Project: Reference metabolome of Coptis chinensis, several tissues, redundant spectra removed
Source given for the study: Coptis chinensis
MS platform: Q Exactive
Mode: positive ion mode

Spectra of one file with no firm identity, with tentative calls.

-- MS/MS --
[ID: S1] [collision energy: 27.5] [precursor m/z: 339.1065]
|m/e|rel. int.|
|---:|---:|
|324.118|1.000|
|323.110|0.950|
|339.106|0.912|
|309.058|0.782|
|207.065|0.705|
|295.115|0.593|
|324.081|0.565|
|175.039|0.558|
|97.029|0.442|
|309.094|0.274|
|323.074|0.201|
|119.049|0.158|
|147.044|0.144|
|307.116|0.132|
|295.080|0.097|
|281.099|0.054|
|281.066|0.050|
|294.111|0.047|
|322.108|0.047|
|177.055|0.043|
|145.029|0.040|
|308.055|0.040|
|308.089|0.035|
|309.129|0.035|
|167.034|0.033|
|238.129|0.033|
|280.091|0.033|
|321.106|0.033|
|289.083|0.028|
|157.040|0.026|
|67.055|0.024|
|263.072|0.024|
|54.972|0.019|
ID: Neutral losses: C5H8O4 to 207.065. Fragments with one fitting formula: 97.029 C5H5O2+.

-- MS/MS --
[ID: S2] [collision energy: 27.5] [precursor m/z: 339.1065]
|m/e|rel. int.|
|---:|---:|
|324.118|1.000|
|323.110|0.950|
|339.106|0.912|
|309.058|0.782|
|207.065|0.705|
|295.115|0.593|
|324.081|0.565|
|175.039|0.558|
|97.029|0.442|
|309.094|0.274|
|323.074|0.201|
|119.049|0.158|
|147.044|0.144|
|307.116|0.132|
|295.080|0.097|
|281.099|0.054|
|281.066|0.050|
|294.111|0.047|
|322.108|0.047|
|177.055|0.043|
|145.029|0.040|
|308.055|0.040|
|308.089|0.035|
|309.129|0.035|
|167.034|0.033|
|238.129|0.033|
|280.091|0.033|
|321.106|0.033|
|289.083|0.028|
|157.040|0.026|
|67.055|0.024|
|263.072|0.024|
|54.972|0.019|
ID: Neutral losses: C5H8O4 to 207.065. Fragments with one fitting formula: 97.029 C5H5O2+.

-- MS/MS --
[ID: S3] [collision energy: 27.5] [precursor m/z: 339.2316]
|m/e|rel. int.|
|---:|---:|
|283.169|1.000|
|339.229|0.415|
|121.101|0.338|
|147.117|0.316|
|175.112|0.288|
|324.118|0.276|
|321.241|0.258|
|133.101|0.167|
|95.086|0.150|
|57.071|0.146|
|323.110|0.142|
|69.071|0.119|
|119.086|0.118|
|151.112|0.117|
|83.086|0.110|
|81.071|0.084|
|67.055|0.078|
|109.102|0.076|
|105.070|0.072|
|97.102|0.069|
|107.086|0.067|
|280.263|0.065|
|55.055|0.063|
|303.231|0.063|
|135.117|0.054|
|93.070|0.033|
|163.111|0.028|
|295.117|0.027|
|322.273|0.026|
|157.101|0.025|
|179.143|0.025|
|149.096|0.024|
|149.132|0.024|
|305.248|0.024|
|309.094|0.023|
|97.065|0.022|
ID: Neutral losses: C4H8 to 283.169. Ranked ion formulas (unconfirmed): C23H31O2+ (78% of fragment height). Under C23H31O2+: peaks explained: 283.169 C19H23O2+, 175.112 C12H15O+, 151.112 C10H15O+, 147.117 C11H15+, 135.117 C10H15+, 133.101 C10H13+, 121.101 C9H13+, 119.086 C9H11+, 109.102 C8H13+, 107.086 C8H11+, 105.070 C8H9+, 97.102 C7H13+, 95.086 C7H11+, 83.086 C6H11+, 81.071 C6H9+, 69.071 C5H9+, 67.055 C5H7+, 57.071 C4H9+, 55.055 C4H7+.

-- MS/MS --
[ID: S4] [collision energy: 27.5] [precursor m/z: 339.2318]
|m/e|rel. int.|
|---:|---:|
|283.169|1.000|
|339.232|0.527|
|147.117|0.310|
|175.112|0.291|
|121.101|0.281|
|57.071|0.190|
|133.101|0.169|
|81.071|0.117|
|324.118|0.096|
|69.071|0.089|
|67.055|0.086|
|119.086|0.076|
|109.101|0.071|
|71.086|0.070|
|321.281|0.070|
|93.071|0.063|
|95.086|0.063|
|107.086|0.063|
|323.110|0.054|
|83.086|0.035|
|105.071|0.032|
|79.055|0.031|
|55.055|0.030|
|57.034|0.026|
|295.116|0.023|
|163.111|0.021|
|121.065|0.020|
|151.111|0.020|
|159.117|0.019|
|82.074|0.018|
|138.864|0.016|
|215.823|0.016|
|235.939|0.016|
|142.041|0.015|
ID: Neutral losses: C4H8 to 283.169. Ranked ion formulas (unconfirmed): C23H31O2+ (66% of fragment height). Under C23H31O2+: main product ions: 283.169 C19H23O2+, 175.112 C12H15O+, 147.117 C11H15+, 133.101 C10H13+, 121.101 C9H13+, 119.086 C9H11+, 109.101 C8H13+, 107.086 C8H11+, 95.086 C7H11+, 93.071 C7H9+, 81.071 C6H9+, 71.086 C5H11+, 69.071 C5H9+, 67.055 C5H7+, 57.071 C4H9+.

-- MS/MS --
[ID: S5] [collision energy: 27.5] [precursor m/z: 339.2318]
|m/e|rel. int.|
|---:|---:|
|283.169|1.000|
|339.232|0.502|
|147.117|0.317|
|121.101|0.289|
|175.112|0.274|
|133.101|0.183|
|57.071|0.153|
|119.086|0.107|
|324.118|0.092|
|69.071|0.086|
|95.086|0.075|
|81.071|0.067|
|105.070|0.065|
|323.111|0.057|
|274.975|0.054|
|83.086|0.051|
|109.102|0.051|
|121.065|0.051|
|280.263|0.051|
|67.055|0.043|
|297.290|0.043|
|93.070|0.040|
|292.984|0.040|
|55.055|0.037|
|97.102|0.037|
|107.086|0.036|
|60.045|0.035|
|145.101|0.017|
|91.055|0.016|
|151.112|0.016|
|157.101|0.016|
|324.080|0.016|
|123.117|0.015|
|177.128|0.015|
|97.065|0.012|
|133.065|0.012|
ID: Neutral losses: C4H8 to 283.169. Ranked ion formulas (unconfirmed): C23H31O2+ (66% of fragment height). Under C23H31O2+: peaks explained: 283.169 C19H23O2+, 175.112 C12H15O+, 147.117 C11H15+, 133.101 C10H13+, 121.101 C9H13+, 121.065 C8H9O+, 119.086 C9H11+, 109.102 C8H13+, 105.070 C8H9+, 95.086 C7H11+, 93.070 C7H9+, 83.086 C6H11+, 81.071 C6H9+, 69.071 C5H9+, 67.055 C5H7+, 57.071 C4H9+.

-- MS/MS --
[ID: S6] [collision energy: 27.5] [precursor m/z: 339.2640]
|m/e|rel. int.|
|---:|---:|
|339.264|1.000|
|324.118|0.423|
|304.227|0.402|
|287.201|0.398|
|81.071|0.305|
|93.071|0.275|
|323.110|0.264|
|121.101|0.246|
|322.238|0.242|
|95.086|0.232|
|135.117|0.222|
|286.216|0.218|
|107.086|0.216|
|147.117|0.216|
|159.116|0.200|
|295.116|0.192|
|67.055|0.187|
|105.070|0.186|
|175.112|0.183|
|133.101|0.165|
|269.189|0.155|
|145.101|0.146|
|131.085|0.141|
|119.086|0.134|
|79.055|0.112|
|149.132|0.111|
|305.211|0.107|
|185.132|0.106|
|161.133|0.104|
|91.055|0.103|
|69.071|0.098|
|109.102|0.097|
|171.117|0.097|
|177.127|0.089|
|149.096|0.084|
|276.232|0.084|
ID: Neutral losses: NH3 to 322.238, H2O + NH3 to 304.227. Fragments with one fitting formula: 161.133 C12H17+, 159.116 C12H15+, 149.132 C11H17+, 149.096 C10H13O+, 147.117 C11H15+, 145.101 C11H13+, 135.117 C10H15+, 133.101 C10H13+, 131.085 C10H11+, 121.101 C9H13+, 119.086 C9H11+, 109.102 C8H13+, 107.086 C8H11+, 105.070 C8H9+, 95.086 C7H11+, 93.071 C7H9+, 91.055 C7H7+, 81.071 C6H9+, 79.055 C6H7+, 69.071 C5H9+. Commonly read as 91.055 (benzyl or tropylium), though other structures fit.

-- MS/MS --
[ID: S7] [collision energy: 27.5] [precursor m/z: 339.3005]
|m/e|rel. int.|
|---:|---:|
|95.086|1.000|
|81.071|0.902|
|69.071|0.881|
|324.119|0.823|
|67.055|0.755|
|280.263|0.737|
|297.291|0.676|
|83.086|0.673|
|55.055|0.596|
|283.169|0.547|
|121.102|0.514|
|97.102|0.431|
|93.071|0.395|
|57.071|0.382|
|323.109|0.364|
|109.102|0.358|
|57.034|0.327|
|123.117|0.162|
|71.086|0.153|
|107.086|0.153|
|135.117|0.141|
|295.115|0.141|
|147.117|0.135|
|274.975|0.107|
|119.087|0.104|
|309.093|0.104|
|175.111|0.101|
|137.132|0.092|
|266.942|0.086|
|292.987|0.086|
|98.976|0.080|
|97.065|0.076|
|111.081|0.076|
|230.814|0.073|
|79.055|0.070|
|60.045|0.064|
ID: Neutral losses: C2H2O to 297.291. Fragments with one fitting formula: 147.117 C11H15+, 137.132 C10H17+, 135.117 C10H15+, 123.117 C9H15+, 121.102 C9H13+, 109.102 C8H13+, 107.086 C8H11+, 97.102 C7H13+, 97.065 C6H9O+, 95.086 C7H11+, 93.071 C7H9+, 83.086 C6H11+, 79.055 C6H7+, 71.086 C5H11+.

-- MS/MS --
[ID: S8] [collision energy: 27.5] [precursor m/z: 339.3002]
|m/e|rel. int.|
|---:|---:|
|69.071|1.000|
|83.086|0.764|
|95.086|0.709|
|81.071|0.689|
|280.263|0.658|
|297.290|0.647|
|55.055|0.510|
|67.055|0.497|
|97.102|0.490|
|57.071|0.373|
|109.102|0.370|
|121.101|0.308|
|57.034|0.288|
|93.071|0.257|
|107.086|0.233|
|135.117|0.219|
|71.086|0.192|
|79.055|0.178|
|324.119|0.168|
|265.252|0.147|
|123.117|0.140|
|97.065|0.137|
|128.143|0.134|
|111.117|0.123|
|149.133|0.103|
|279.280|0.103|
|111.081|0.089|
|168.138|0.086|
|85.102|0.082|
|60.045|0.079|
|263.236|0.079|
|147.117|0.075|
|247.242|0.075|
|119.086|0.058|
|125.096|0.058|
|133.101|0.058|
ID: Neutral losses: C2H2O to 297.290, C2H4O2 to 279.280. Fragments with one fitting formula: 168.138 C10H18NO+, 149.133 C11H17+, 135.117 C10H15+, 133.101 C10H13+, 128.143 C8H18N+, 125.096 C8H13O+, 123.117 C9H15+, 121.101 C9H13+, 119.086 C9H11+, 111.117 C8H15+, 111.081 C7H11O+, 109.102 C8H13+, 107.086 C8H11+, 97.102 C7H13+, 97.065 C6H9O+, 95.086 C7H11+, 93.071 C7H9+, 85.102 C6H13+, 83.086 C6H11+, 81.071 C6H9+, 79.055 C6H7+.

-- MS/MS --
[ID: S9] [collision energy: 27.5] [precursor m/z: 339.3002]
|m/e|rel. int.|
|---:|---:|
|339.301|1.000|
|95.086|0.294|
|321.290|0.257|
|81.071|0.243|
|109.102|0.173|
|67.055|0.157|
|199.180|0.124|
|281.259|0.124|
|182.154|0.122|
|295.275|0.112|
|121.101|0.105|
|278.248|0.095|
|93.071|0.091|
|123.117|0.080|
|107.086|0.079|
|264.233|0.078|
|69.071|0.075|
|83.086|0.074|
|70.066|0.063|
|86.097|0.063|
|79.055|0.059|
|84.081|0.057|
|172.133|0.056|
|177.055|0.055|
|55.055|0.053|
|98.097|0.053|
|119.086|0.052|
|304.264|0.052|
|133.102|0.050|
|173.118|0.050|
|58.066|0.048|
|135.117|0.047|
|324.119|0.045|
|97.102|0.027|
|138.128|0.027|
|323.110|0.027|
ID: Tentative composition C20H39N2O2+.
Annotated peaks: 339.301 C20H39N2O2+ precursor; 321.290 C20H37N2O+; 304.264 C20H34NO+; 295.275 C18H35N2O+; 281.259 C17H33N2O+; 278.248 C18H32NO+; 264.233 C17H30NO+; 199.180 C11H23N2O+; 182.154 C11H20NO+; 172.133 C9H18NO2+; 138.128 C9H16N+; 135.117 C10H15+; 133.102 C10H13+; 123.117 C9H15+; 121.101 C9H13+; 119.086 C9H11+; 109.102 C8H13+; 107.086 C8H11+; 98.097 C6H12N+; 97.102 C7H13+; 95.086 C7H11+; 93.071 C7H9+; 86.097 C5H12N+; 84.081 C5H10N+; 83.086 C6H11+; 81.071 C6H9+; 79.055 C6H7+; 70.066 C4H8N+; 69.071 C5H9+; 67.055 C5H7+; 58.066 C3H8N+; 55.055 C4H7+

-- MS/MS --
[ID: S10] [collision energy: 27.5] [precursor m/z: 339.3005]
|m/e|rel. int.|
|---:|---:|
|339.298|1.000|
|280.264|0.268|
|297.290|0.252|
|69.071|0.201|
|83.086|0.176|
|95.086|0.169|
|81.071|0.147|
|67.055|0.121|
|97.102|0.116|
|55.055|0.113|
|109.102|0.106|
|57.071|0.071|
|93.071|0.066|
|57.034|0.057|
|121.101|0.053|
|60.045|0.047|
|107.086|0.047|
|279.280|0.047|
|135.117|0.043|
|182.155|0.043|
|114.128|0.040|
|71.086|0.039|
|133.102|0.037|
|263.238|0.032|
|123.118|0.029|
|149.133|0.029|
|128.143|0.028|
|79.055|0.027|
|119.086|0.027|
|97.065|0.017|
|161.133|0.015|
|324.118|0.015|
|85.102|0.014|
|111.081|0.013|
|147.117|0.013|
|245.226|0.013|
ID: Neutral losses: C2H2O to 297.290, C2H4O2 to 279.280. Fragments with one fitting formula: 149.133 C11H17+, 135.117 C10H15+, 133.102 C10H13+, 128.143 C8H18N+, 121.101 C9H13+, 119.086 C9H11+, 114.128 C7H16N+, 109.102 C8H13+, 107.086 C8H11+, 97.102 C7H13+, 97.065 C6H9O+, 95.086 C7H11+, 85.102 C6H13+.

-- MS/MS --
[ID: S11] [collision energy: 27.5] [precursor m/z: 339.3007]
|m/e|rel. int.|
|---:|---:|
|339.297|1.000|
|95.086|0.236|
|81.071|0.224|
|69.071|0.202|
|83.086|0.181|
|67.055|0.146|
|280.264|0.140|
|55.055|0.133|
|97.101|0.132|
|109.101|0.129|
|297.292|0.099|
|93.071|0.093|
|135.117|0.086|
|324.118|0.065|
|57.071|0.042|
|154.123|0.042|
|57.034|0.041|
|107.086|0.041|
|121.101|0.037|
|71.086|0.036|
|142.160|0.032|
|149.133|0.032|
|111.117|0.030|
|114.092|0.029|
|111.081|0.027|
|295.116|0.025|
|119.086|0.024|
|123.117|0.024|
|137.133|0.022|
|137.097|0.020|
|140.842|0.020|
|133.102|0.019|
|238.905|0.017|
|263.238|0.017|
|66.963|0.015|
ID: Fragments with one fitting formula: 154.123 C9H16NO+, 149.133 C11H17+, 142.160 C9H20N+, 137.133 C10H17+, 137.097 C9H13O+, 135.117 C10H15+, 133.102 C10H13+, 123.117 C9H15+, 121.101 C9H13+, 119.086 C9H11+, 114.092 C6H12NO+, 111.117 C8H15+, 111.081 C7H11O+, 109.101 C8H13+, 107.086 C8H11+, 97.101 C7H13+, 95.086 C7H11+, 93.071 C7H9+.

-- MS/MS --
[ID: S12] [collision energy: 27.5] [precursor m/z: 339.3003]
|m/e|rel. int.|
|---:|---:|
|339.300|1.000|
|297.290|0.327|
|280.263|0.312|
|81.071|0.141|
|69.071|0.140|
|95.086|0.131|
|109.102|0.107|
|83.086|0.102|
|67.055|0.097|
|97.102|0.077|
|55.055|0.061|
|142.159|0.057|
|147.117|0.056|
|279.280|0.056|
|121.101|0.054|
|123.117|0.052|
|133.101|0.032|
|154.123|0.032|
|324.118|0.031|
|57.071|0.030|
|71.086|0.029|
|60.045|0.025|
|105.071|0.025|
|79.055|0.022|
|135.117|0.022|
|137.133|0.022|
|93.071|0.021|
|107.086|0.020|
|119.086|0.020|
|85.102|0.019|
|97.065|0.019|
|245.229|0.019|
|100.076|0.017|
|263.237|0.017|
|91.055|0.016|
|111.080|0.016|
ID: Neutral losses: C2H2O to 297.290, C2H4O2 to 279.280. Fragments with one fitting formula: 154.123 C9H16NO+, 147.117 C11H15+, 142.159 C9H20N+, 137.133 C10H17+, 135.117 C10H15+, 133.101 C10H13+, 123.117 C9H15+, 121.101 C9H13+, 119.086 C9H11+, 109.102 C8H13+, 107.086 C8H11+, 105.071 C8H9+, 100.076 C5H10NO+, 97.102 C7H13+, 97.065 C6H9O+, 95.086 C7H11+, 93.071 C7H9+, 85.102 C6H13+, 83.086 C6H11+, 81.071 C6H9+. Ranked ion formulas (unconfirmed): C20H39N2O2+ (75% of fragment height).

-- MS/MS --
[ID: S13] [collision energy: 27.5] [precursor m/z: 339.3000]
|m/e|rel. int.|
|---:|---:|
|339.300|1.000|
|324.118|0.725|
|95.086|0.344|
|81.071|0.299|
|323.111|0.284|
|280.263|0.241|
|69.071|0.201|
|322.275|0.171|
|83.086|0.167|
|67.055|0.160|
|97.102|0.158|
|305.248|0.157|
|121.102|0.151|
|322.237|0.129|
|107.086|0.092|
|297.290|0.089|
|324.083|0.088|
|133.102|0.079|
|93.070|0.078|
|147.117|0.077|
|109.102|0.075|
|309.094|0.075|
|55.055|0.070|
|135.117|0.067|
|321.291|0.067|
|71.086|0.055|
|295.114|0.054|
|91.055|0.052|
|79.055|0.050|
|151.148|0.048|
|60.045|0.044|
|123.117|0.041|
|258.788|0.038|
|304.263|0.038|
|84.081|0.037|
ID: Neutral losses: NH3 to 322.275, C2H2O to 297.290. Fragments with one fitting formula: 151.148 C11H19+, 135.117 C10H15+, 133.102 C10H13+, 123.117 C9H15+, 121.102 C9H13+, 109.102 C8H13+, 107.086 C8H11+, 97.102 C7H13+, 95.086 C7H11+, 93.070 C7H9+, 91.055 C7H7+, 84.081 C5H10N+, 83.086 C6H11+, 81.071 C6H9+, 79.055 C6H7+, 71.086 C5H11+.

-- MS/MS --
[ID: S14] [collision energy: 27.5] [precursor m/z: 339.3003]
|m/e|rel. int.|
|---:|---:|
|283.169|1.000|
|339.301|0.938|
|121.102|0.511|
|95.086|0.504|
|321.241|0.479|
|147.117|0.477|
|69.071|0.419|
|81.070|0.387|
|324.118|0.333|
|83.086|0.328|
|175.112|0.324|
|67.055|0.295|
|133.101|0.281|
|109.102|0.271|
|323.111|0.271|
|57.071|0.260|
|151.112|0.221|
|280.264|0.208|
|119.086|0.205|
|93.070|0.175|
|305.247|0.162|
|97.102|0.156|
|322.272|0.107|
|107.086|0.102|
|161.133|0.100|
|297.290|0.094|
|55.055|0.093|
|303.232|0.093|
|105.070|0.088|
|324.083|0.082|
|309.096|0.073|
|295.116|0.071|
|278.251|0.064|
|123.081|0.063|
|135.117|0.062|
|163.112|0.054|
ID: Fragments with one fitting formula: 151.112 C10H15O+, 147.117 C11H15+, 135.117 C10H15+, 133.101 C10H13+, 121.102 C9H13+, 119.086 C9H11+, 109.102 C8H13+, 107.086 C8H11+, 105.070 C8H9+, 95.086 C7H11+, 93.070 C7H9+, 83.086 C6H11+, 81.070 C6H9+.

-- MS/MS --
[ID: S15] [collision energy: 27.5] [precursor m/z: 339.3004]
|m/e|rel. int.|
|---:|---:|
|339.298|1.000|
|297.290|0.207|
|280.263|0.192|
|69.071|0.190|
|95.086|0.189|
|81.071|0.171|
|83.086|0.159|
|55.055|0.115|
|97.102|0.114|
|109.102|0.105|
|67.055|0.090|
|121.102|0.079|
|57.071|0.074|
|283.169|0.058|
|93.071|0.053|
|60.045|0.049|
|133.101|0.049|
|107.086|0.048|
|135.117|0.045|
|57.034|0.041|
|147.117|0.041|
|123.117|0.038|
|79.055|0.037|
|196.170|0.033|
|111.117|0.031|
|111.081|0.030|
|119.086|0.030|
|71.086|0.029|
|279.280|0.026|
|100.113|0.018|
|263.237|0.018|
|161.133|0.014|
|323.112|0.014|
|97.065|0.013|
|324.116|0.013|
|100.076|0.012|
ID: Neutral losses: C2H2O to 297.290, C2H4O2 to 279.280. Fragments with one fitting formula: 147.117 C11H15+, 135.117 C10H15+, 133.101 C10H13+, 123.117 C9H15+, 121.102 C9H13+, 119.086 C9H11+, 111.117 C8H15+, 111.081 C7H11O+, 109.102 C8H13+, 107.086 C8H11+, 100.113 C6H14N+, 100.076 C5H10NO+, 97.102 C7H13+, 97.065 C6H9O+, 95.086 C7H11+, 93.071 C7H9+, 83.086 C6H11+, 81.071 C6H9+, 71.086 C5H11+.

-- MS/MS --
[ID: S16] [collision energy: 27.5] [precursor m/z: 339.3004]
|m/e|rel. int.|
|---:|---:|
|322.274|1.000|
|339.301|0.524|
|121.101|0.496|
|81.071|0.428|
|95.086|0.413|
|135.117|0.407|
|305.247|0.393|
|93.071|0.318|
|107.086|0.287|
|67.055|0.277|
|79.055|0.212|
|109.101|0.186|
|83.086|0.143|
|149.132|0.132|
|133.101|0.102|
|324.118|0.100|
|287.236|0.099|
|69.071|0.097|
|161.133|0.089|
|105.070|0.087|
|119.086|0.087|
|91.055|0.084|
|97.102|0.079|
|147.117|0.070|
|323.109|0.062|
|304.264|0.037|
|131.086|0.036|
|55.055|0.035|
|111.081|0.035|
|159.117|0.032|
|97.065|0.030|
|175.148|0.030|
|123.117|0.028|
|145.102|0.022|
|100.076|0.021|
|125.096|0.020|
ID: Tentative composition C20H39N2O2+.
Annotated peaks: 339.301 C20H39N2O2+ precursor; 322.274 C20H36NO2+; 161.133 C12H17+; 149.132 C11H17+; 147.117 C11H15+; 135.117 C10H15+; 133.101 C10H13+; 121.101 C9H13+; 119.086 C9H11+; 109.101 C8H13+; 107.086 C8H11+; 105.070 C8H9+; 97.102 C7H13+; 95.086 C7H11+; 93.071 C7H9+; 91.055 C7H7+; 83.086 C6H11+; 81.071 C6H9+; 79.055 C6H7+; 69.071 C5H9+; 67.055 C5H7+
